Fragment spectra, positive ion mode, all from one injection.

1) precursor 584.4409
59.0499; 14 "C3H7O+",
87.0446; 8 "C4H7O2+",
89.0603; 46 "C4H9O2+",
103.0758; 12 "C5H11O2+",
105.0339; 21 "C7H5O+",
113.0600; 70 "C6H9O2+",
133.0860; 15,
173.0596; 10,
227.2004; 100 "C14H27O2+",
228.2037; 16
Identity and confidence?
Tentatively CCCCCCCCCCCC(=O)OCCOCCOCCOCCOCCOCCOCCOCCOC or a related isomer (C29H58O10, [M+NH4]+). Estimated probability 0.51. It comes off at 16.3 min.
Structure candidates for C29H58O10 [M+NH4]+, most likely first: CCCCCCCCCCCC(=O)OCCOCCOCCOCCOCCOCCOCCOCCOC, p=41%; not listed, p=59%

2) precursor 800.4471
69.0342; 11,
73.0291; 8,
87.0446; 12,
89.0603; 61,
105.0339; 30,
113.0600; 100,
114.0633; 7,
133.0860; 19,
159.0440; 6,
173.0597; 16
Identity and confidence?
Small ions: 89.0603 C4H9O2+, 87.0446 C4H7O2+, 73.0291 C3H5O2+. No confident formula. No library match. It comes off at 16.3 min.

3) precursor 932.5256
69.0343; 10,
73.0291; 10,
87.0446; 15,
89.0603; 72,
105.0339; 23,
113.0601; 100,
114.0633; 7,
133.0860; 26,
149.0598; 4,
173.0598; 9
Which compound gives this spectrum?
Small ions: 89.0603 C4H9O2+, 87.0446 C4H7O2+, 73.0291 C3H5O2+. No confident formula. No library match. It comes off at 16.5 min.

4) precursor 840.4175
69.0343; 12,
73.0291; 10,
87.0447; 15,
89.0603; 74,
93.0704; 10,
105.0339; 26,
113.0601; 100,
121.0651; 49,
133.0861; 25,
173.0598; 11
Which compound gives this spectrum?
Small ions: 89.0603 C4H9O2+, 87.0447 C4H7O2+, 73.0291 C3H5O2+. No confident formula. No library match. It comes off at 16.5 min.

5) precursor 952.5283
69.0342; 8 "C4H5O+",
73.0291; 11 "C3H5O2+",
87.0446; 14 "C4H7O2+",
89.0603; 68 "C4H9O2+",
105.0338; 20 "C7H5O+",
113.0600; 100 "C6H9O2+",
114.0633; 7,
133.0859; 25,
167.0705; 4 "C9H11O3+",
173.0595; 10
Identity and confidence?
Best ion formula, uncertain: C49H78NO17+. Estimated probability 0.82. It comes off at 16.4 min.

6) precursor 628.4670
59.0499; 16 "C3H7O+",
87.0446; 12 "C4H7O2+",
89.0602; 69 "C4H9O2+",
103.0757; 13 "C5H11O2+",
105.0338; 28 "C7H5O+",
113.0599; 100 "C6H9O2+",
133.0860; 22,
173.0596; 13,
227.2003; 84 "C14H27O2+",
228.2036; 14
Annotation?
Tentatively CCCCCCCCCCCC(=O)OCCOCCOCCOCCOCCOCCOCCOCCOCCOC or a related isomer (C31H62O11, [M+NH4]+). Estimated probability 0.57. It comes off at 16.3 min.
Structure candidates for C31H62O11 [M+NH4]+, most likely first: CCCCCCCCCCCC(=O)OCCOCCOCCOCCOCCOCCOCCOCCOCCOC, p=57%; not listed, p=43%

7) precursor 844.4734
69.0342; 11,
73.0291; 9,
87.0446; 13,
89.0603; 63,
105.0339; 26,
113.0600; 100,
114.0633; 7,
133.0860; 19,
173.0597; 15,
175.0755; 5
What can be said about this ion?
Small ions: 89.0603 C4H9O2+, 87.0446 C4H7O2+, 73.0291 C3H5O2+. No confident formula. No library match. It comes off at 16.6 min.

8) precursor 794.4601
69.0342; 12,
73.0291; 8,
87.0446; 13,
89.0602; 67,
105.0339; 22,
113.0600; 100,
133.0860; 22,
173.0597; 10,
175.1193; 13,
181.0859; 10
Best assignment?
Small ions: 89.0602 C4H9O2+, 87.0446 C4H7O2+, 73.0291 C3H5O2+. No confident formula. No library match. It comes off at 16.3 min.

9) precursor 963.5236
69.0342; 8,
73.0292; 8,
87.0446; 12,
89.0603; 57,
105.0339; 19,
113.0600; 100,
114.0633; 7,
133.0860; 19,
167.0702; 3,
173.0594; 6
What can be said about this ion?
Small ions: 89.0603 C4H9O2+, 87.0446 C4H7O2+, 73.0292 C3H5O2+. No confident formula. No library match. It comes off at 16.5 min.

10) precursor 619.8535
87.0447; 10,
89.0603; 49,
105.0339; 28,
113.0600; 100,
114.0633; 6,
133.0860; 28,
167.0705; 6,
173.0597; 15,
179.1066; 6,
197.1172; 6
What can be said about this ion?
Small ions: 89.0603 C4H9O2+, 87.0447 C4H7O2+. No confident formula. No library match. It comes off at 16.4 min.

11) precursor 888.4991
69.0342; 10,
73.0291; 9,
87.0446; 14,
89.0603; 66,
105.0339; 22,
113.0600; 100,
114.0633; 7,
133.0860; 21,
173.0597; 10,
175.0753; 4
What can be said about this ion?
Small ions: 89.0603 C4H9O2+, 87.0446 C4H7O2+, 73.0291 C3H5O2+. No confident formula. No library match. It comes off at 16.7 min.

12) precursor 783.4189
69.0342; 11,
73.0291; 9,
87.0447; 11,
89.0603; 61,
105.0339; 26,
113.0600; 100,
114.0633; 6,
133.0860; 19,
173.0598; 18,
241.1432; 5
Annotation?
Small ions: 89.0603 C4H9O2+, 87.0447 C4H7O2+, 73.0291 C3H5O2+. No confident formula. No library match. It comes off at 16.6 min.

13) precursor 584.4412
59.0500; 14 "C3H7O+",
87.0446; 7 "C4H7O2+",
89.0603; 39 "C4H9O2+",
103.0758; 13 "C5H11O2+",
105.0339; 17 "C7H5O+",
113.0600; 60 "C6H9O2+",
133.0860; 12,
173.0598; 8,
227.2004; 100 "C14H27O2+",
228.2037; 16
Identity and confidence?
Tentatively CCCCCCCCCCCC(=O)OCCOCCOCCOCCOCCOCCOCCOCCOC or a related isomer (C29H58O10, [M+NH4]+). Estimated probability 0.51. It comes off at 16.5 min.
Structure candidates for C29H58O10 [M+NH4]+, most likely first: CCCCCCCCCCCC(=O)OCCOCCOCCOCCOCCOCCOCCOCCOC, p=41%; not listed, p=59%

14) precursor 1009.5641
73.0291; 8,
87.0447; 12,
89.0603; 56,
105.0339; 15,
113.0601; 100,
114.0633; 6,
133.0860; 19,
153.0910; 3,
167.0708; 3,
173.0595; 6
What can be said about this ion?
Small ions: 89.0603 C4H9O2+, 87.0447 C4H7O2+, 73.0291 C3H5O2+. No confident formula. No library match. It comes off at 16.6 min.

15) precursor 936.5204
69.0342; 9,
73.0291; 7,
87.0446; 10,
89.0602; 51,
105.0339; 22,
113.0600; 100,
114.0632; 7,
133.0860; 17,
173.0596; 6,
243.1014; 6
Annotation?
Small ions: 89.0602 C4H9O2+, 87.0446 C4H7O2+, 73.0291 C3H5O2+. No confident formula. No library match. It comes off at 16.4 min.

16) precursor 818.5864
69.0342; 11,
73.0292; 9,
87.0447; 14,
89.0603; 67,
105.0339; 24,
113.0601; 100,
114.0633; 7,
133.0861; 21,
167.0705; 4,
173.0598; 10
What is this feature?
Small ions: 89.0603 C4H9O2+, 87.0447 C4H7O2+, 73.0292 C3H5O2+. No confident formula. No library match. It comes off at 16.5 min.

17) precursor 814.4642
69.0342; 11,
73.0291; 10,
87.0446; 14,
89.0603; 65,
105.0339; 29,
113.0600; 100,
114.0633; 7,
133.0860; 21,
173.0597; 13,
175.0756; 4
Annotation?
Small ions: 89.0603 C4H9O2+, 87.0446 C4H7O2+, 73.0291 C3H5O2+. No confident formula. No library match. It comes off at 16.7 min.

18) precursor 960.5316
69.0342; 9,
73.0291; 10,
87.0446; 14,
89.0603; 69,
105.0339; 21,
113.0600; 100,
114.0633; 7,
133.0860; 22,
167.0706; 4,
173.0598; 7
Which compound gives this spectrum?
Small ions: 89.0603 C4H9O2+, 87.0446 C4H7O2+, 73.0291 C3H5O2+. No confident formula. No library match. It comes off at 16.6 min.

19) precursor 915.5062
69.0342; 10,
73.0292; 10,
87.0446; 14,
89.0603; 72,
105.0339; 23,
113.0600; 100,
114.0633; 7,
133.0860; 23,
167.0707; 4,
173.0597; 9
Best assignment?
Small ions: 89.0603 C4H9O2+, 87.0446 C4H7O2+, 73.0292 C3H5O2+. No confident formula. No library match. It comes off at 16.5 min.

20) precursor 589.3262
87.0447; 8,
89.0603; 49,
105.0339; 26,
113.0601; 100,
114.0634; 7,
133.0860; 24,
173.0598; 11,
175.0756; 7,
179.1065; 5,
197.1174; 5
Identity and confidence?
Small ions: 89.0603 C4H9O2+, 87.0447 C4H7O2+. No confident formula. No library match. It comes off at 16.6 min.

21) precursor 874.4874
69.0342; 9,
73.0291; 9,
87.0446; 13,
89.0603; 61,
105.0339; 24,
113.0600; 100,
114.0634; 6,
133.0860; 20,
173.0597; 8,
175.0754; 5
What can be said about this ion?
Small ions: 89.0603 C4H9O2+, 87.0446 C4H7O2+, 73.0291 C3H5O2+. No confident formula. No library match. It comes off at 16.5 min.

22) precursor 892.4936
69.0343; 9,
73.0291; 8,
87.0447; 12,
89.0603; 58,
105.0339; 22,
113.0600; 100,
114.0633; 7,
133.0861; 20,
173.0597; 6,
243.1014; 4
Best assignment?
Small ions: 89.0603 C4H9O2+, 87.0447 C4H7O2+, 73.0291 C3H5O2+. No confident formula. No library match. It comes off at 16.5 min.

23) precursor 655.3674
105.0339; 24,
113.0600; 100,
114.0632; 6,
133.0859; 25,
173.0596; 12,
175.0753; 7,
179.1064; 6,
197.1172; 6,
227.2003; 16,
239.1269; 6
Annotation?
Candidate ion formulas, none certain: C34H55O12+ (93% of fragment height). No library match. It comes off at 16.4 min.

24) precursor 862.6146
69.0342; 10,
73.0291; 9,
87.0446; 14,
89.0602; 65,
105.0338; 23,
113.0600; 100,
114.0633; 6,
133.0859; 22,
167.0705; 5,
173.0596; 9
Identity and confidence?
Small ions: 89.0602 C4H9O2+, 87.0446 C4H7O2+, 73.0291 C3H5O2+. No confident formula. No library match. It comes off at 16.4 min.

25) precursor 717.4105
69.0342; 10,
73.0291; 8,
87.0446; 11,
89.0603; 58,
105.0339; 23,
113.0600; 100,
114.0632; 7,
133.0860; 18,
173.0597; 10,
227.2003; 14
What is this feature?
Small ions: 89.0603 C4H9O2+, 87.0446 C4H7O2+, 73.0291 C3H5O2+. No confident formula. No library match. It comes off at 16.6 min.

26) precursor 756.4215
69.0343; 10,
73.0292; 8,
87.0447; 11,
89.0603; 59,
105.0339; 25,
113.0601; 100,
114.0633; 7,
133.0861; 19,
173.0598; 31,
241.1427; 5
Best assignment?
Small ions: 89.0603 C4H9O2+, 87.0447 C4H7O2+, 73.0292 C3H5O2+. No confident formula. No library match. It comes off at 16.6 min.

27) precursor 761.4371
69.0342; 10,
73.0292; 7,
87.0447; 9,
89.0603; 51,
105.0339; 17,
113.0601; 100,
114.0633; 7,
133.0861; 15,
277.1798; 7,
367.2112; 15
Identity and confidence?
Small ions: 89.0603 C4H9O2+, 87.0447 C4H7O2+, 73.0292 C3H5O2+. No confident formula. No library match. It comes off at 16.3 min.

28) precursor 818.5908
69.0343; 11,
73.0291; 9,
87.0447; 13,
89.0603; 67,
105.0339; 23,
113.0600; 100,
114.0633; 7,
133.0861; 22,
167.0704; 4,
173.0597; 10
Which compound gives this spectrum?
Small ions: 89.0603 C4H9O2+, 87.0447 C4H7O2+, 73.0291 C3H5O2+. No confident formula. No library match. It comes off at 16.3 min.

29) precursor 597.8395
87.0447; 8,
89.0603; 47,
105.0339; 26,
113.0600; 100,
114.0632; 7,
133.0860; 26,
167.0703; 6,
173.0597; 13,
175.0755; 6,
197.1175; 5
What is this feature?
Small ions: 89.0603 C4H9O2+, 87.0447 C4H7O2+. No confident formula. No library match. It comes off at 16.6 min.

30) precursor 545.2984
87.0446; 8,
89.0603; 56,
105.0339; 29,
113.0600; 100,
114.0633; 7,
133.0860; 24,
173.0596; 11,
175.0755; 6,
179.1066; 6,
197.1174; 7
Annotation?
Small ions: 89.0603 C4H9O2+, 87.0446 C4H7O2+. Candidate ion formulas, none certain: C27H45O11+ (93% of fragment height). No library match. It comes off at 16.4 min.

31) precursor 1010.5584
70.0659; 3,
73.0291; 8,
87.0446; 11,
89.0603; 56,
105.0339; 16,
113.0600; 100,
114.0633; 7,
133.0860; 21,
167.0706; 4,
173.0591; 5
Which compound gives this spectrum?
Small ions: 89.0603 C4H9O2+, 87.0446 C4H7O2+, 73.0291 C3H5O2+. No confident formula. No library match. It comes off at 16.3 min.

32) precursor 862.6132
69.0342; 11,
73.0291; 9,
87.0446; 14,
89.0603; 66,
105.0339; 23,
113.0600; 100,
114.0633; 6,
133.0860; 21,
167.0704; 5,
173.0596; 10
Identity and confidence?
Small ions: 89.0603 C4H9O2+, 87.0446 C4H7O2+, 73.0291 C3H5O2+. No confident formula. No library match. It comes off at 16.6 min.

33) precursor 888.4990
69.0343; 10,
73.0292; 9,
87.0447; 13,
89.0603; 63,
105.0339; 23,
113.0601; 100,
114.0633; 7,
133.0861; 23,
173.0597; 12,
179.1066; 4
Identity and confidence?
Small ions: 89.0603 C4H9O2+, 87.0447 C4H7O2+, 73.0292 C3H5O2+. No confident formula. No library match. It comes off at 16.5 min.

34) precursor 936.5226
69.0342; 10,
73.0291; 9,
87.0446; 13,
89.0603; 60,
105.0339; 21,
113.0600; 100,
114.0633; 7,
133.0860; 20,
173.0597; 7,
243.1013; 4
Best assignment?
Small ions: 89.0603 C4H9O2+, 87.0446 C4H7O2+, 73.0291 C3H5O2+. No confident formula. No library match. It comes off at 16.6 min.

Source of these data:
Source: Theonella swinhoei
MS platform: Q Exactive
Run details: strain: yellow chemotype
Project: Theonella swinhoei (yellow chemotype) and Entotheonella enriched cell fractions
MassIVE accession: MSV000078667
